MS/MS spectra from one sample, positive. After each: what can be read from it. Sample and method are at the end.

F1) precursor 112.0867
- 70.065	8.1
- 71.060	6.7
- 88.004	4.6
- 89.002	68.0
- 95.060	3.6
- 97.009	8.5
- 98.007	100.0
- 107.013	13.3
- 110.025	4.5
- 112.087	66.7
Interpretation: Ion C5H10N3+, likely [M+H]+ of C5H9N3; structure open. Much of the strong signal is not assigned to this ion. RT = 15.4 min

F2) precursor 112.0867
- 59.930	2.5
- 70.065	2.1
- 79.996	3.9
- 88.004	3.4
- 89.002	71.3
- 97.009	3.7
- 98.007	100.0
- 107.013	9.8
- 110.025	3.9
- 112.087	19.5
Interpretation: Ion C5H10N3+, likely [M+H]+ of C5H9N3; structure open. Much of the strong signal is not assigned to this ion. RT = 15.6 min

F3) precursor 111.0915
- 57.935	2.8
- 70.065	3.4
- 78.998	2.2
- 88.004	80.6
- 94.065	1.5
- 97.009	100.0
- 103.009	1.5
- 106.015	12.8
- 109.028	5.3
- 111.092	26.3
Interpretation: Composition C6H11N2+; not identified further. A better scan would help confirm this. Much of the strong signal is not assigned to this ion. RT = 15.5 min

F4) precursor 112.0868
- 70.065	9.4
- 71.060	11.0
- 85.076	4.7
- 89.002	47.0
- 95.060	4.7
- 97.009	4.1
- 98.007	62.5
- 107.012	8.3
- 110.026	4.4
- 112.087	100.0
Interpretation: Ion C5H10N3+, likely [M+H]+ of C5H9N3; structure open. RT = 15.0 min

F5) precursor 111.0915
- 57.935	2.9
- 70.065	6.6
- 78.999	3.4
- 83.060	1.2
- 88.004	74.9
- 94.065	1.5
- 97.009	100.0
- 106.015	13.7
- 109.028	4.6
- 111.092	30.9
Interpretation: Composition C6H11N2+; not identified further. A better scan would help confirm this. Much of the strong signal is not assigned to this ion. RT = 15.4 min

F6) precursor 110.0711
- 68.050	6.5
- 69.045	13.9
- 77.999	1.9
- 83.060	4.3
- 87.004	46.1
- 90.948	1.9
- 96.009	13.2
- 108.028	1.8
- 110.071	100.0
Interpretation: Tentative composition C5H8N3+. RT = 15.8 min

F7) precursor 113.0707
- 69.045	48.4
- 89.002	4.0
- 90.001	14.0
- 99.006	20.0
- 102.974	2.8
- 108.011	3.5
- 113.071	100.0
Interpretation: Ion C5H9N2O+, likely [M+H]+ of C5H8N2O; structure open. RT = 15.7 min.
Peaks: 113.071 C5H9N2O+ (precursor); 69.045 C3H5N2+ loss of C2H4O
Candidates for C5H8N2O [M+H]+, with the chance of each: 45% OCCn1ccnc1; 55% not listed

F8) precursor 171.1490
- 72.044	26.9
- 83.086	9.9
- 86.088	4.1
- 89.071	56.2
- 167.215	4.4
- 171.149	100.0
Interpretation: Tentatively 3-Cyclohexyl-1,1-dimethylurea, CN(C)C(=O)NC1CCCCC1 or a related isomer (C9H18N2O, [M+H]+). RT = 15.3 min.
Peaks: 171.149 C9H19N2O+ (precursor); 89.071 C3H9N2O+ loss of C6H10; 83.086 C6H11+ loss of C3H8N2O; 72.044 C3H6NO+ loss of C6H13N
Candidates for C9H18N2O [M+H]+, with the chance of each: 33% 3-Cyclohexyl-1,1-dimethylurea, CN(C)C(=O)NC1CCCCC1; 67% not listed

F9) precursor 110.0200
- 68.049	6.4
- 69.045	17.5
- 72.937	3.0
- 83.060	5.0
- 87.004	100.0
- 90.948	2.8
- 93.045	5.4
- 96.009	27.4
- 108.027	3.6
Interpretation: Reads as magnesium adduct ion (MgC2H4N3O+). A better scan would help confirm this. RT = 15.4 min

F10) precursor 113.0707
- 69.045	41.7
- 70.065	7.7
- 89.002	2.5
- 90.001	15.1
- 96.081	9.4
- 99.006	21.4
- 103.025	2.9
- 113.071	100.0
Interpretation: Ion C5H9N2O+, likely [M+H]+ of C5H8N2O; structure open. RT = 15.1 min.
Peaks: 113.071 C5H9N2O+ (precursor); 70.065 C4H8N+ loss of HNCO; 69.045 C3H5N2+ loss of C2H4O
Candidates for C5H8N2O [M+H]+, with the chance of each: 45% OCCn1ccnc1; 55% not listed

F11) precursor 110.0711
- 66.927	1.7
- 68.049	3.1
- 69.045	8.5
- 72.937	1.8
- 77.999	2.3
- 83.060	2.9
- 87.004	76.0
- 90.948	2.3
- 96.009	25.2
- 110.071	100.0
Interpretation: Tentative composition C5H8N3+. A better scan would help confirm this. Much of the strong signal is not assigned to this ion. RT = 15.3 min

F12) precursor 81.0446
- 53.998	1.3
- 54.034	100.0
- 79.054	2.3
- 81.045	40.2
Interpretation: Ion C4H5N2+, likely [M+H]+ of C4H4N2; structure open. A better scan would help confirm this. RT = 15.5 min.
Peaks: 81.045 C4H5N2+ (precursor); 54.034 C3H4N+ loss of HCN
Candidates for C4H4N2 [M+H]+, with the chance of each: 30% Pyrimidine, c1cncnc1; 25% Pyrazine, c1cnccn1; 7% Pyridazine, c1ccnnc1; 38% not listed

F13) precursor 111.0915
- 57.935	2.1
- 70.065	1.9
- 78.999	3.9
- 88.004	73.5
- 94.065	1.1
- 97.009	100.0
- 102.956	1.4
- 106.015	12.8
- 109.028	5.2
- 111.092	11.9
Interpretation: Tentative composition C6H11N2+. Possibly formed in the source. Much of the strong signal is not assigned to this ion. RT = 15.8 min

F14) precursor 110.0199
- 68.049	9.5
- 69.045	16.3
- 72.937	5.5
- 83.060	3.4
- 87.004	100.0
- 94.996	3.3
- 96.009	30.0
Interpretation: Reads as magnesium adduct ion (MgC2H4N3O+). A better scan would help confirm this. RT = 15.5 min

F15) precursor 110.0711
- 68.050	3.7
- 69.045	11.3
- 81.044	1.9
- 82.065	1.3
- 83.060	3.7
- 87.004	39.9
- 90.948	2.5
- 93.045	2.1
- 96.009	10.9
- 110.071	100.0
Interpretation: Ion C5H8N3+, likely [M+H]+ of C5H7N3; structure open. RT = 15.5 min

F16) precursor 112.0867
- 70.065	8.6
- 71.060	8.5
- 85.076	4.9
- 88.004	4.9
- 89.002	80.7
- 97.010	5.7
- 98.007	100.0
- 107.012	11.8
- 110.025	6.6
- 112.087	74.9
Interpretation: Ion C5H10N3+, likely [M+H]+ of C5H9N3; structure open. Much of the strong signal is not assigned to this ion. RT = 15.9 min

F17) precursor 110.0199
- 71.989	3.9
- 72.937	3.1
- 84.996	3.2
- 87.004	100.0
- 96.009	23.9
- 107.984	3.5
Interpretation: Reads as magnesium adduct ion (MgC2H4N3O+). RT = 15.8 min

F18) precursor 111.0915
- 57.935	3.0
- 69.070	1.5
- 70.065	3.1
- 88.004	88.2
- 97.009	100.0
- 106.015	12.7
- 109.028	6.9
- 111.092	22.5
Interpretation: Composition C6H11N2+; not identified further. A better scan would help confirm this. Much of the strong signal is not assigned to this ion. RT = 15.1 min

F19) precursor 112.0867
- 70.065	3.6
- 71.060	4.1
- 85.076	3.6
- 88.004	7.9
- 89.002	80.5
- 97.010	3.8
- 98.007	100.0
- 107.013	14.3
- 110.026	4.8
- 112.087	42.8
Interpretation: Ion C5H10N3+, likely [M+H]+ of C5H9N3; structure open. Much of the strong signal is not assigned to this ion. RT = 15.7 min

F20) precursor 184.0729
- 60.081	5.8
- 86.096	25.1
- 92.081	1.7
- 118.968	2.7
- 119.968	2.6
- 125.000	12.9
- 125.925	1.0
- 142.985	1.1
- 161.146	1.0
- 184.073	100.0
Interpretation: Composition C5H15NO4P+; not identified further. A better scan would help confirm this. RT = 15.7 min.
Peaks: 184.073 C5H15NO4P+ (precursor); 125.000 C2H6O4P+ loss of C3H9N; 86.096 C5H12N+ loss of H3PO4; 60.081 C3H10N+

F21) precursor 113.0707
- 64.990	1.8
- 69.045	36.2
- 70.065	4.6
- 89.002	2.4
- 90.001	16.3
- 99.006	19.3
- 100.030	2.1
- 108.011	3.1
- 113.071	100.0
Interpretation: Ion C5H9N2O+, likely [M+H]+ of C5H8N2O; structure open. RT = 15.6 min.
Peaks: 113.071 C5H9N2O+ (precursor); 70.065 C4H8N+ loss of HNCO; 69.045 C3H5N2+ loss of C2H4O
Candidates for C5H8N2O [M+H]+, with the chance of each: 45% OCCn1ccnc1; 55% not listed

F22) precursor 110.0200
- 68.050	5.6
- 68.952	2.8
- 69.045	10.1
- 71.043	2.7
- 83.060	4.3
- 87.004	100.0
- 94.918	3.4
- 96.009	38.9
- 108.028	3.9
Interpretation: Reads as magnesium adduct ion (MgC2H4N3O+). A better scan would help confirm this. RT = 15.7 min

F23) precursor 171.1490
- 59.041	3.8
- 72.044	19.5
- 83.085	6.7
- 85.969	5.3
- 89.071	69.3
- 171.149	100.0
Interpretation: Tentatively 3-Cyclohexyl-1,1-dimethylurea, CN(C)C(=O)NC1CCCCC1 or a related isomer (C9H18N2O, [M+H]+). RT = 15.1 min.
Peaks: 171.149 C9H19N2O+ (precursor); 89.071 C3H9N2O+ loss of C6H10; 83.085 C6H11+ loss of C3H8N2O; 72.044 C3H6NO+ loss of C6H13N
Candidates for C9H18N2O [M+H]+, with the chance of each: 33% 3-Cyclohexyl-1,1-dimethylurea, CN(C)C(=O)NC1CCCCC1; 67% not listed

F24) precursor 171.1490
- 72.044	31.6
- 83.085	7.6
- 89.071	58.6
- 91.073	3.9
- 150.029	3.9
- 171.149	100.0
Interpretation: Tentatively 3-Cyclohexyl-1,1-dimethylurea, CN(C)C(=O)NC1CCCCC1 or a related isomer (C9H18N2O, [M+H]+). RT = 15.2 min.
Peaks: 171.149 C9H19N2O+ (precursor); 89.071 C3H9N2O+ loss of C6H10; 83.085 C6H11+ loss of C3H8N2O; 72.044 C3H6NO+ loss of C6H13N
Candidates for C9H18N2O [M+H]+, with the chance of each: 33% 3-Cyclohexyl-1,1-dimethylurea, CN(C)C(=O)NC1CCCCC1; 67% not listed

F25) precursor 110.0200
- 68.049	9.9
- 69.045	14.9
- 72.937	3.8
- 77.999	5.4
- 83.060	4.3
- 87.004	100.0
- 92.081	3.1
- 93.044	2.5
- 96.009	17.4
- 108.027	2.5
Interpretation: Reads as magnesium adduct ion (MgC2H4N3O+). A better scan would help confirm this. RT = 15.1 min

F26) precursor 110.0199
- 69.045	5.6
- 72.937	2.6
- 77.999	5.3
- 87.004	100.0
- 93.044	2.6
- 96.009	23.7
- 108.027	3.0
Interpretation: Reads as magnesium adduct ion (MgC2H4N3O+). RT = 15.2 min

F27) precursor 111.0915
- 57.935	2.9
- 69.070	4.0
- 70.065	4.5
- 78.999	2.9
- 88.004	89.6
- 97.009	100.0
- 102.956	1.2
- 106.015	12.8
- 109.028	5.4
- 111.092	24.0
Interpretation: Composition C6H11N2+; not identified further. A better scan would help confirm this. Much of the strong signal is not assigned to this ion. RT = 15.2 min

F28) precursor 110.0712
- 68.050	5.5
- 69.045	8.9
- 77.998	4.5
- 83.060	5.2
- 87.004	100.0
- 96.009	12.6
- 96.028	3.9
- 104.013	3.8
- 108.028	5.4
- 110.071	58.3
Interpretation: Ion C5H8N3+, likely [M+H]+ of C5H7N3; structure open. Much of the strong signal is not assigned to this ion. RT = 15.7 min

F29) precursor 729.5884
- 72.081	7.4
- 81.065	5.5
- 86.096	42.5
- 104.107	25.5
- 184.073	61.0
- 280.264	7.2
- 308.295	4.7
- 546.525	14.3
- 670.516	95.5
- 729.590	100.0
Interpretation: Probably SM 36:2;O2, C41H81N2O6P, as [M+H]+. RT = 15.3 min.
Peaks: 729.590 C41H82N2O6P+ (precursor); 670.516 C38H73NO6P+ loss of C3H9N; 546.525 C36H68NO2+; 308.295 C20H38NO+; 280.264 C18H34NO+; 184.073 C5H15NO4P+; 104.107 C5H14NO+; 86.096 C5H12N+; 72.081 C4H10N+

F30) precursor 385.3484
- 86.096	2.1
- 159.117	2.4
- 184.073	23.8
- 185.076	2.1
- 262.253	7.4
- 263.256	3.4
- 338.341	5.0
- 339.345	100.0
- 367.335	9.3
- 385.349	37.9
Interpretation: Composition C23H46NO3+; not identified further. What was isolated is the M+1 isotope of that ion. RT = 15.7 min

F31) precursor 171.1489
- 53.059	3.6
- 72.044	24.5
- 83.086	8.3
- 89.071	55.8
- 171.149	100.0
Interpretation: Ion C9H19N2O+, likely [M+H]+ of C9H18N2O; structure open. RT = 15.7 min.
Peaks: 171.149 C9H19N2O+ (precursor); 89.071 C3H9N2O+ loss of C6H10; 83.086 C6H11+ loss of C3H8N2O; 72.044 C3H6NO+ loss of C6H13N
Candidates for C9H18N2O [M+H]+, with the chance of each: 28% 3-Cyclohexyl-1,1-dimethylurea, CN(C)C(=O)NC1CCCCC1; 72% not listed

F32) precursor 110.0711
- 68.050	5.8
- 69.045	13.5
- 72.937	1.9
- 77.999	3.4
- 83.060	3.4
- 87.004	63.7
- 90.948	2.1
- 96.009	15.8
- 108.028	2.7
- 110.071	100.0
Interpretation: Ion C5H8N3+, likely [M+H]+ of C5H7N3; structure open. RT = 15.0 min

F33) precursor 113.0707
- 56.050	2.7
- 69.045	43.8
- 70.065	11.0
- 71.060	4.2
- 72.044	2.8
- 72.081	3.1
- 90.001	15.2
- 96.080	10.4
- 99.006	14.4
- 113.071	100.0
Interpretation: Ion C5H9N2O+, likely [M+H]+ of C5H8N2O; structure open. RT = 15.3 min.
Peaks: 113.071 C5H9N2O+ (precursor); 72.044 C3H6NO+ loss of C2H3N; 71.060 C3H7N2+ loss of C2H2O; 70.065 C4H8N+ loss of HNCO; 69.045 C3H5N2+ loss of C2H4O; 56.050 C3H6N+ loss of C2H3NO
Candidates for C5H8N2O [M+H]+, with the chance of each: 45% OCCn1ccnc1; 55% not listed

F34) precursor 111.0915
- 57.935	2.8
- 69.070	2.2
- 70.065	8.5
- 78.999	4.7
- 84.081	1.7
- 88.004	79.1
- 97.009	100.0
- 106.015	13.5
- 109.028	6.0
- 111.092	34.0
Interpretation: Composition C6H11N2+; not identified further. A better scan would help confirm this. Much of the strong signal is not assigned to this ion. RT = 15.0 min

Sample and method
Sample origin: Homo sapiens
Run details: material: plasma; method: LC-MS/MS positive, data-dependent MS2 setting IE0
Project: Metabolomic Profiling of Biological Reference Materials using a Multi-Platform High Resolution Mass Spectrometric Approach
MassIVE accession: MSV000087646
